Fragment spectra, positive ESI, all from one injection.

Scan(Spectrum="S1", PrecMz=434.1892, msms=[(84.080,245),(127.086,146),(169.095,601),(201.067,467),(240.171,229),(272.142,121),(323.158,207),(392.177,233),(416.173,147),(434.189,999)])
Tentative formulas, best first: C19H29N3NaO7+ (score 0.16, explains 93%). Neutral losses: H2O to 416.173, C2H2O to 392.177. Fragments with one fitting formula: 84.080 C5H10N+. Often a marker: 84.080 (lysine or pipecolate immonium); isomers are possible. RT = 0.4 min

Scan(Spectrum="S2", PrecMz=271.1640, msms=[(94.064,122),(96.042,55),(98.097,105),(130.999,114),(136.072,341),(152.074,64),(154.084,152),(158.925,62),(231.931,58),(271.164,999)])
Ion C13H23N2O4+, likely [M+H]+ of C13H22N2O4; structure open. A better scan would help confirm this. Confidence 0.71. RT = 1.9 min.
Peak formulas, by exact mass: 271.164 C13H23N2O4+ precursor; 154.084 C8H12NO2+ (C5H11NO2 lost); 94.064 C6H8N+ (C7H15NO4 lost)

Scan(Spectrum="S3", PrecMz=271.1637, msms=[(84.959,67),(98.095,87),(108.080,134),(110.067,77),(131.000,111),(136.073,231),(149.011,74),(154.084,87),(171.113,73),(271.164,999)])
Ion C13H23N2O4+, likely [M+H]+ of C13H22N2O4; structure open. A better scan would help confirm this. Confidence 0.70. RT = 1.9 min.
Peak formulas, by exact mass: 271.164 C13H23N2O4+ precursor; 154.084 C8H12NO2+ (C5H11NO2 lost); 136.073 C8H10NO+ (C5H13NO3 lost); 108.080 C7H10N+ (C6H13NO4 lost); 98.095 C6H12N+ (C7H11NO4 lost)

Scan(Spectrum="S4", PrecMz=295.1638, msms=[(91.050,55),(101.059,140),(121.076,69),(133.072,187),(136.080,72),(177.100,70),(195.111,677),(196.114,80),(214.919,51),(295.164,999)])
Ion formula probably C15H23N2O4+. Confidence 0.61. RT = 2.2 min.
Peak formulas, by exact mass: 295.164 C15H23N2O4+ precursor; 195.111 C10H15N2O2+ (C5H8O2 lost); 177.100 C10H13N2O+ (C5H10O3 lost); 101.059 C5H9O2+ (C10H14N2O2 lost); 91.050 C2H7N2O2+

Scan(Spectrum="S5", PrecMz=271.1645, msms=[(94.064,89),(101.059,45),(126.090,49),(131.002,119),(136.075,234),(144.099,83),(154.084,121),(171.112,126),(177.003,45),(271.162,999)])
Ion formula probably C13H23N2O4+. A better scan would help confirm this. Confidence 0.82. RT = 2.2 min.
Peak formulas, by exact mass: 271.162 C13H23N2O4+ precursor; 171.112 C8H15N2O2+ (C5H8O2 lost); 154.084 C8H12NO2+ (C5H11NO2 lost); 144.099 C7H14NO2+ (C6H9NO2 lost); 136.075 C8H10NO+ (C5H13NO3 lost); 126.090 C7H12NO+ (C6H11NO3 lost); 101.059 C5H9O2+ (C8H14N2O2 lost); 94.064 C6H8N+ (C7H15NO4 lost)

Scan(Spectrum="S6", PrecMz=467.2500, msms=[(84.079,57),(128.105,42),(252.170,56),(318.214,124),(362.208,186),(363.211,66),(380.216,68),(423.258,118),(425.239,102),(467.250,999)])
Tentative formulas, best first: C27H35N2O5+ (score 0.22, explains 89%). Neutral losses: CO2 to 423.258. Fragments with one fitting formula: 84.079 C5H10N+. Often a marker: 84.079 (lysine or pipecolate immonium); isomers are possible. RT = 2.5 min

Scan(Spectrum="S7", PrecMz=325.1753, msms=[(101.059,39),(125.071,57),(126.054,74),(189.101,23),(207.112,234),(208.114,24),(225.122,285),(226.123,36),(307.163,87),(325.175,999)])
Tentative formulas, best first: C16H25N2O5+ (score 0.88, explains 82%). Top candidate: [M+H]+ of C16H24N2O5. Under C16H25N2O5+: main product ions: 307.163 C16H23N2O4+, 225.122 C11H17N2O3+, 207.112 C11H15N2O2+, 189.101 C11H13N2O+, 126.054 C6H8NO2+, 125.071 C6H9N2O+, 101.059 C5H9O2+. Neutral losses: H2O to 307.163. RT = 2.7 min

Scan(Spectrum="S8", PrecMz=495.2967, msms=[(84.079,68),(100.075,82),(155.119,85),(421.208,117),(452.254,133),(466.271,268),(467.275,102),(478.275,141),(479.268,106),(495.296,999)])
Ion C28H39N4O4+, likely [M+H]+ of C28H38N4O4; structure open. A better scan would help confirm this. Confidence 0.92. RT = 2.8 min.
Peak formulas, by exact mass: 495.296 C28H39N4O4+ precursor; 421.208 C25H29N2O4+ (C3H10N2 lost); 100.075 C5H10NO+; 84.079 C5H10N+

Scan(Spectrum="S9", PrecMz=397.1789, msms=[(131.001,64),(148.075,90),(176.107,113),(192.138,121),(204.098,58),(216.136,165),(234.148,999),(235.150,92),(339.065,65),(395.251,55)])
Ion formula probably C19H29N2O5S+. Confidence 0.56. RT = 3.7 min.
Peak formulas, by exact mass: 216.136 C14H18NO+ (C5H11NO4S lost); 192.138 C12H18NO+; 176.107 C8H18NOS+; 148.075 C9H10NO+

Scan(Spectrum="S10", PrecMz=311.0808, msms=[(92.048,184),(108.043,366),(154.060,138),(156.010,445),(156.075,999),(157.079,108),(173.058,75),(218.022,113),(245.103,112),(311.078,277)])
Likely Sulfadimethoxine, COc1cc(NS(=O)(=O)c2ccc(N)cc2)nc(OC)n1 (C12H14N4O4S, [M+H]+). Class: Benzene and substituted derivatives. Confidence 0.78. RT = 3.8 min.
Chance of each structure for C12H14N4O4S [M+H]+: Sulfadimethoxine, COc1cc(NS(=O)(=O)c2ccc(N)cc2)nc(OC)n1: 0.78; sulphamoprine, COc1cc(OC)nc(NS(=O)(=O)c2ccc(N)cc2)n1: 0.09; Sulfadoxine, COc1ncnc(NS(=O)(=O)c2ccc(N)cc2)c1OC: 0.05; not listed: 0.08
Peak formulas, by exact mass: 311.078 C12H15N4O4S+ precursor; 218.022 C6H8N3O4S+ from *S(=O)(=O)Nc1cc(OC)nc(OC)n1; 156.075 C6H10N3O2+ from *Nc1cc(OC)nc(OC)n1; 156.010 C6H6NO2S+ from *S(=O)(=O)c1ccc(N)cc1; 154.060 C6H8N3O2+ from *Nc1cc(OC)nc(OC)n1; 108.043 C6H6NO+; 92.048 C6H6N+ from *c1ccc(N)cc1

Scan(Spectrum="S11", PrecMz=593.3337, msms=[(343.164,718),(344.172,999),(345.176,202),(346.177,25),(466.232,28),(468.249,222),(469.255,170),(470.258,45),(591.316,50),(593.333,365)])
Ion C33H45N4O6+, likely [M+H]+ of C33H44N4O6; structure open. Class: Tetrapyrroles and derivatives. Confidence 0.88. RT = 4.1 min.
Chance of each structure for C33H44N4O6 [M+H]+: CCC1=C(C)C(=O)NC1CC1=NC(=Cc2[nH]c(CC3NC(=O)C(CC)C3C)c(C)c2CCC(=O)O)C(CCC(=O)O)=C1C (in silico): 0.12; CCC=C(C)C(Cc1[nH]c(C=C2N=C(CC3NC(=O)C(C)=C3CC)C(C)=C2CCC(=O)O)c(CCC(=O)O)c1C)NC=O: 0.04; not listed: 0.84
Peak formulas, by exact mass: 593.333 C33H45N4O6+ precursor; 469.255 C28H37O6+ (C5H8N4 lost); 468.249 C31H34NO3+ (C2H11N3O3 lost); 344.172 C22H22N3O+

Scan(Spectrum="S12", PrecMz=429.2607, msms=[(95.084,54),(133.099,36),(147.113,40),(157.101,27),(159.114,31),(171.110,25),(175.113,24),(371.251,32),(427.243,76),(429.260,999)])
Ion formula probably C24H38NaO5+. Confidence 0.61. RT = 4.9 min.
Peak formulas, by exact mass: 429.260 C24H38NaO5+ precursor; 371.251 C22H36NaO3+ (C2H2O2 lost); 95.084 C7H11+

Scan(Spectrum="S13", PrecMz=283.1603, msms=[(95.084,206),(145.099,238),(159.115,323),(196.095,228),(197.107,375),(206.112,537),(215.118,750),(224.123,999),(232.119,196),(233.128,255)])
No confident match or formula. RT = 4.9 min

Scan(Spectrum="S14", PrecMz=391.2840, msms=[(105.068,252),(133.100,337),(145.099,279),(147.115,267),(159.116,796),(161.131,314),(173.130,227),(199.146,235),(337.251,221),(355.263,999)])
Ion C24H39O4+, likely [M+H]+ of C24H38O4; structure open. Class: Steroids and steroid derivatives. Confidence 0.81. RT = 5.0 min.
Chance of each structure: CC(CCC(=O)O)C1CCC2C3CC(=O)C4CC(O)CCC4(C)C3CCC12C as [M+H]+: 0.16; 3beta,7beta-Dihydroxychol-5-en-24-oic Acid, CC(CCC(=O)O)C1CCC2C3C(O)C=C4CC(O)CCC4(C)C3CCC12C as [M+H]+: 0.06; Muricholic acid, CC(CCC(=O)O)C1CCC2C3C(O)C(O)C4CC(O)CCC4(C)C3CCC12C as [M+H-H2O]+: 0.04; 12alpha-hydroxy-3-oxo-5beta-cholan-24-oate, CC(CCC(=O)O)C1CCC2C3CCC4CC(=O)CCC4(C)C3CC(O)C12C as [M+H]+: 0.04; not listed: 0.70
Peak formulas, by exact mass: 337.251 C24H33O+ (3 H2O lost); 199.146 C15H19+ (C9H20O4 lost); 173.130 C13H17+; 161.131 C12H17+; 159.116 C12H15+; 147.115 C11H15+; 145.099 C11H13+; 133.100 C10H13+; 105.068 C8H9+

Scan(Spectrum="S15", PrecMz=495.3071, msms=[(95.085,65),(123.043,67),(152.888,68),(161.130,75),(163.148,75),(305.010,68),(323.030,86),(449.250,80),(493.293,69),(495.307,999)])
Ion formula probably C29H44NaO5+. Another ion of the same compound would help confirm this. RT = 5.4 min

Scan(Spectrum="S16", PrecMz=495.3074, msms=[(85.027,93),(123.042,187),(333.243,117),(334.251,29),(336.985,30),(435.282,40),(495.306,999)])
Ion C29H44NaO5+, likely [M+Na]+ of C29H44O5; structure open. Another ion of the same compound would help confirm this. Confidence 0.76. RT = 5.5 min.
Peak formulas, by exact mass: 495.306 C29H44NaO5+ precursor; 435.282 C27H40NaO3+ (C2H4O2 lost); 85.027 C4H5O2+

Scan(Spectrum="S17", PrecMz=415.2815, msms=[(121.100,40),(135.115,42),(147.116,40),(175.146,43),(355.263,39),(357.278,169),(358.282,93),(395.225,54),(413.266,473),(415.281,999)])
The ion is C24H40NaO4+. RT = 6.0 min

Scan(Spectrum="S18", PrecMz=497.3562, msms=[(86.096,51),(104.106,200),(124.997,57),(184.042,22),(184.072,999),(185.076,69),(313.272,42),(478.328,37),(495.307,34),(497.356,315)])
Tentative formulas, best first: C27H49N2O6+ (score 0.23, explains 77%). Fragments with one fitting formula: 104.106 C5H14NO+, 86.096 C5H12N+. Often a marker: 104.106 (choline); isomers are possible. RT = 6.5 min

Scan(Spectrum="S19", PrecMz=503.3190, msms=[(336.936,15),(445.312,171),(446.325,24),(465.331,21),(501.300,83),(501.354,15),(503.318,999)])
Ion C24H48NaO9+, likely [M+Na]+ of C24H48O9; structure open. A better scan would help confirm this. Confidence 0.73. RT = 6.6 min.
Chance of each structure for C24H48O9 [M+Na]+: CCCCCCCCCCOCCOCCOCCOCCOCCOCCOCC(=O)O: 0.33; not listed: 0.67

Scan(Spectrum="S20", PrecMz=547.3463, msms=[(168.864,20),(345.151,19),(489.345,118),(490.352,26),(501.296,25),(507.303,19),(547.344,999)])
Ion formula probably C26H52NaO10+. A better scan would help confirm this. RT = 6.6 min

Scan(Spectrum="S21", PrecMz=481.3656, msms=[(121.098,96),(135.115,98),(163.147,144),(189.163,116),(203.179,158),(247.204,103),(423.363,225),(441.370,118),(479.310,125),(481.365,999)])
Fragments with one fitting formula: 163.147 C12H19+, 135.115 C10H15+. RT = 7.3 min

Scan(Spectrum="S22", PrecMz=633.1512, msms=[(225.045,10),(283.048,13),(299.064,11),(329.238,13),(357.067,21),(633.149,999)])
Likely siloxane background ion. A better scan would help confirm this. Confidence 0.93. RT = 9.0 min

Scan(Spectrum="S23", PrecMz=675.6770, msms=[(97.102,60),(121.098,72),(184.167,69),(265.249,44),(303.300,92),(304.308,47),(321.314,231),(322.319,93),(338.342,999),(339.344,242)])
The ion is C44H87N2O2+. RT = 9.2 min

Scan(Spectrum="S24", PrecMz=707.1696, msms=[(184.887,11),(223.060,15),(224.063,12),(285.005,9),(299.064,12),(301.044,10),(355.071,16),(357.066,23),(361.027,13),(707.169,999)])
Likely siloxane background ion. A better scan would help confirm this. Confidence 0.93. RT = 9.5 min

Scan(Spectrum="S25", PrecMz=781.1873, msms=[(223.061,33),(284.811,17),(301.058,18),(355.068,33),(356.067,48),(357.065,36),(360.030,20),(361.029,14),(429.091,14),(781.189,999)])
Likely siloxane background ion. A better scan would help confirm this. Confidence 0.93. RT = 10.0 min

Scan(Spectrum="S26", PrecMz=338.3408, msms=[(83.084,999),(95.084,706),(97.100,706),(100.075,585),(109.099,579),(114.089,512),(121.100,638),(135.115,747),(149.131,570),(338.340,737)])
Ion C22H44NO+, likely [M+H]+ of C22H43NO; structure open. Class: Fatty Acyls. Confidence 0.96. RT = 10.2 min.
Peak formulas, by exact mass: 338.340 C22H44NO+ precursor; 149.131 C11H17+ (C11H27NO lost); 135.115 C10H15+; 121.100 C9H13+; 114.089 C6H12NO+; 109.099 C8H13+; 100.075 C5H10NO+; 97.100 C7H13+; 95.084 C7H11+; 83.084 C6H11+

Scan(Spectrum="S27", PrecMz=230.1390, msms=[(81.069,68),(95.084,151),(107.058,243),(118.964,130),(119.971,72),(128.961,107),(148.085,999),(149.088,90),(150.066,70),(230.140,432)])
Ion formula probably C12H16N5+. Confidence 0.59. RT = 10.5 min.
Peak formulas, by exact mass: 230.140 C12H16N5+ precursor; 148.085 C8H10N3+ (C4H6N2 lost); 95.084 C7H11+ (C5H5N5 lost); 81.069 C6H9+ (C6H7N5 lost)

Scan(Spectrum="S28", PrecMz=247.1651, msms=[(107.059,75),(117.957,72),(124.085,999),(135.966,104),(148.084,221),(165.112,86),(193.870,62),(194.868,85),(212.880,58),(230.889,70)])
The ion at 124.085 would be the monomer if this is a proton-bound dimer. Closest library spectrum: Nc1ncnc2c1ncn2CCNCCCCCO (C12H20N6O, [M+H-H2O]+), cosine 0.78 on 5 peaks; too weak to name it. RT = 10.5 min

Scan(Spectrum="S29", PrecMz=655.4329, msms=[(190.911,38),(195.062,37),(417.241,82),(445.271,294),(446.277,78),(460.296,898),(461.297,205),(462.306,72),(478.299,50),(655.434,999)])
Tentative formulas, best first: C43H59O5+ (score 0.19, explains 81%); C36H64O8P+ (score 0.13, explains 81%). RT = 10.5 min

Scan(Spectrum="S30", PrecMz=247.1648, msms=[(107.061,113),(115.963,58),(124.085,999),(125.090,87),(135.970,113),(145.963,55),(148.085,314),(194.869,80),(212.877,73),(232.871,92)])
The ion at 124.085 would be the monomer if this is a proton-bound dimer. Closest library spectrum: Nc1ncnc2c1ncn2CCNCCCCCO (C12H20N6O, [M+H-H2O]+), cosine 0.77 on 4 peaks; too weak to name it. RT = 10.6 min

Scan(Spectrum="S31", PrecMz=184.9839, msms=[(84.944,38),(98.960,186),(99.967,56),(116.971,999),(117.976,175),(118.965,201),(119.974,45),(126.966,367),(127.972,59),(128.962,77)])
Likely inorganic or metal-containing ion. Confidence 0.80. RT = 10.6 min

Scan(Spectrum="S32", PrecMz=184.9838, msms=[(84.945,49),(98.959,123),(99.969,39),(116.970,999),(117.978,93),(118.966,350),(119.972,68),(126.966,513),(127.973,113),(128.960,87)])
Likely inorganic or metal-containing ion. Confidence 0.80. RT = 10.8 min

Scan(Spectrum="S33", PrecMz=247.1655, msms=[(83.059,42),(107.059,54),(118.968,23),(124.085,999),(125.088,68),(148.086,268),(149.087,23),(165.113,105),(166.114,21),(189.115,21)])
Ion formula probably C12H19N6+. Confidence 0.74. RT = 10.9 min.
Peak formulas, by exact mass: 165.113 C8H13N4+ (C4H6N2 lost); 148.086 C8H10N3+ (C4H9N3 lost); 124.085 C6H10N3+ (C6H9N3 lost); 107.059 C6H7N2+ (C6H12N4 lost); 83.059 C4H7N2+ (C8H12N4 lost)

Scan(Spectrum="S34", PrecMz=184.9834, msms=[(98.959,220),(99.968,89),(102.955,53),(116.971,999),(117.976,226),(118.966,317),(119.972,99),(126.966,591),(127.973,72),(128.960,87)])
Likely inorganic or metal-containing ion. Confidence 0.80. RT = 11.4 min

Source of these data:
Sample origin: Mus musculus
Mass spectrometer: maXis
Study design: Tyrosine hydroxylase (TH)-expressing gut-associated neurons in mice were chemogenetically activated with an excitatory DREADD and C21, compared with control virus mice. Fecal samples were collected before and during treatment, and cecal contents at the end, for untargeted metabolomics.
Material: feces
Genotype: TH-Cre
Treatment: activating DREADD virus with C21
Time: day 5 of C21
MassIVE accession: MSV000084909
